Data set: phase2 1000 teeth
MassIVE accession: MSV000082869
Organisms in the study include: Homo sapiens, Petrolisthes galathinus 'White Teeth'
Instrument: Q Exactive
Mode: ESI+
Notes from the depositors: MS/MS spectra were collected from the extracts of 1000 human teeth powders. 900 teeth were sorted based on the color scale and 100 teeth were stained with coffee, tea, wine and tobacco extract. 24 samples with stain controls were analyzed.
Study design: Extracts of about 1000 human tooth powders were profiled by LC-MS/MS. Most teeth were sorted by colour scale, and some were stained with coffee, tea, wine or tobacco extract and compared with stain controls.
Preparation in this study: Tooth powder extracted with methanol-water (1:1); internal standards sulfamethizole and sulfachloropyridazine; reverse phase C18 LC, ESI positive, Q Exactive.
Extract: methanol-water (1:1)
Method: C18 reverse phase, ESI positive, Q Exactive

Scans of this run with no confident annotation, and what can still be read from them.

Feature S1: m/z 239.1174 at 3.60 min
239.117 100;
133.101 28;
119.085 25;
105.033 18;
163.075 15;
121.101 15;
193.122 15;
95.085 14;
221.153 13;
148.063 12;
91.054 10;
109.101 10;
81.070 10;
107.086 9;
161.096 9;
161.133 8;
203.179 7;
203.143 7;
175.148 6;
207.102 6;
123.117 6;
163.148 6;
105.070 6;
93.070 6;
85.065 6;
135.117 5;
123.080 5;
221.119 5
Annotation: Likely formula C15H14N2O ([M+H]+, ion C15H15N2O+).

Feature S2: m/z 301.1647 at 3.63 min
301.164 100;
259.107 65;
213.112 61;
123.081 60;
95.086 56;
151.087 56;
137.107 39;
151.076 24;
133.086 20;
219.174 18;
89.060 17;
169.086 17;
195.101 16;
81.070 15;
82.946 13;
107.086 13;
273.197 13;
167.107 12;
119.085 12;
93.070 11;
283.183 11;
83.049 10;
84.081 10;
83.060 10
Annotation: Possibly a dimer of the ion at 151.087. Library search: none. Formula: undetermined. Low-mass fragments fit 169.086 C9H13O3+, 151.087 C8H11N2O+, 151.076 C9H11O2+, 137.107 C8H13N2+, 133.086 C6H13O3+, 123.081 C8H11O+, 119.085 C9H11+, 107.086 C8H11+, 95.086 C7H11+, 93.070 C7H9+, 89.060 C4H9O2+, 84.081 C5H10N+, 83.060 C4H7N2+, 83.049 C5H7O+, 81.070 C6H9+. Possible markers: 133.086 (polyethylene glycol unit), 89.060 (polyethylene glycol unit), 84.081 (lysine or pipecolate immonium).

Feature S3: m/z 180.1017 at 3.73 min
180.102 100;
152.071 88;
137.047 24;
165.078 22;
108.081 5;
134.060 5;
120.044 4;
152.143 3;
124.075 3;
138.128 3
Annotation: [M+H]+ of C10H13NO2; best candidate, uncertain: ethyl 4-(methylamino)benzoate, CCOC(=O)c1ccc(NC)cc1. Class: Benzene and substituted derivatives.
Possible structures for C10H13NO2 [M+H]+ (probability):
- ethyl 4-(methylamino)benzoate, CCOC(=O)c1ccc(NC)cc1 0.54
- other 0.46
Fragment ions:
- 108.081 = C7H10N+ (loss of C3H4O2)
- 120.044 = C7H6NO+ (loss of C3H8O)
- 134.060 = C8H8NO+ (loss of C2H6O)
- 137.047 = C7H7NO2+•
- 152.071 = C8H10NO2+ (loss of C2H4)
- 165.078 = C9H11NO2+•
- 180.102 = precursor

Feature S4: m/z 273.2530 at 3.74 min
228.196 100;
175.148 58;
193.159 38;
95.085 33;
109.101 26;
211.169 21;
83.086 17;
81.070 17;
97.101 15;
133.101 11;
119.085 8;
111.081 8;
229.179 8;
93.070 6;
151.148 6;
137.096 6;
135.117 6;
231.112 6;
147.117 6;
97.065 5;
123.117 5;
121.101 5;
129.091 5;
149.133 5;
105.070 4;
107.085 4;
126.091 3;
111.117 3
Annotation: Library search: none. Tentative formulas, best first: C15H33N2O2+ (score 0.13, explains 68%). Precursor loses C2H7N to 228.196. Low-mass fragments fit 97.101 C7H13+, 83.086 C6H11+.

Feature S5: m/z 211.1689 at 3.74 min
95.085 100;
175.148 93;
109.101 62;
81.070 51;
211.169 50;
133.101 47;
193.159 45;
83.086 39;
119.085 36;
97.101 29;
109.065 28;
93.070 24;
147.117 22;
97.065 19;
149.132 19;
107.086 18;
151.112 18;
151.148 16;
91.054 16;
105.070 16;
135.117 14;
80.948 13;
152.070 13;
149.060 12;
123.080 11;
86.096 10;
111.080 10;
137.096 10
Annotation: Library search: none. Formula: undetermined. Precursor loses H2O to 193.159, 2 H2O to 175.148, C2H4O2 to 151.148. Low-mass fragments fit 151.148 C11H19+, 151.112 C10H15O+, 149.132 C11H17+, 137.096 C9H13O+, 135.117 C10H15+, 111.080 C7H11O+, 109.101 C8H13+, 109.065 C7H9O+, 107.086 C8H11+, 97.101 C7H13+, 97.065 C6H9O+, 95.085 C7H11+, 93.070 C7H9+, 83.086 C6H11+, 81.070 C6H9+.

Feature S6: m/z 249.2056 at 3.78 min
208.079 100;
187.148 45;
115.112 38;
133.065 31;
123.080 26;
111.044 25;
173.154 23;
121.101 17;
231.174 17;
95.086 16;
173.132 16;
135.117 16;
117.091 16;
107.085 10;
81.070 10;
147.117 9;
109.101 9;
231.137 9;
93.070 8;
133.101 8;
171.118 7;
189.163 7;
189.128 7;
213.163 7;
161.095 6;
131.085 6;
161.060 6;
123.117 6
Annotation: Ion formula probably C13H29O4+.

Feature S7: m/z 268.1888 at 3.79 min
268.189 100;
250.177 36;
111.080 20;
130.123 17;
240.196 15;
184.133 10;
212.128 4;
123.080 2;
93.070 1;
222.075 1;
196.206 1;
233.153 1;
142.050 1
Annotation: Ion formula probably C15H26NO3+. A better scan would help confirm this.
Fragment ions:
- 111.080 = C7H11O+ (loss of C8H15NO2)
- 123.080 = C8H11O+ (loss of C7H15NO2)
- 130.123 = C7H16NO+ (loss of C8H10O2)
- 184.133 = C10H18NO2+ (loss of C5H8O)
- 212.128 = C11H18NO3+ (loss of C4H8)
- 240.196 = C14H26NO2+ (loss of CO)
- 268.189 = precursor

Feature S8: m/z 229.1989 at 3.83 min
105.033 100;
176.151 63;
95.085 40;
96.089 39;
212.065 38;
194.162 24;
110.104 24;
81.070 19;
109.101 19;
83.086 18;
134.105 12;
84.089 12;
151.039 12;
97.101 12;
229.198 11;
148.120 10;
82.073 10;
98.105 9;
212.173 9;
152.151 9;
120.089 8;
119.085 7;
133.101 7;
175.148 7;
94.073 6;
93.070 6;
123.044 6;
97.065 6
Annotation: Composition C13H26NO2+; not identified further. What was isolated is the M+1 isotope of that ion.
